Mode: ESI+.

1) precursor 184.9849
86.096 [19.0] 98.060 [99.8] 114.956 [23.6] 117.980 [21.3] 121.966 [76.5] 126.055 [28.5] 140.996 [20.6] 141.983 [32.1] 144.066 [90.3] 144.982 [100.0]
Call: Likely inorganic or metal-containing ion. This scan alone may not settle the call. Retention 633 s.

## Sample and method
Organism: Baboon
Instrument: Q Exactive
Preparation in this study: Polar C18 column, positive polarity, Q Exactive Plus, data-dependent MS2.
Study design: Untargeted LC-MS/MS profiling of baboon blood samples run in positive mode with a pooled QC.
Material: blood
Method: Polar C18, positive polarity, Q Exactive Plus, ddMS2
Dataset: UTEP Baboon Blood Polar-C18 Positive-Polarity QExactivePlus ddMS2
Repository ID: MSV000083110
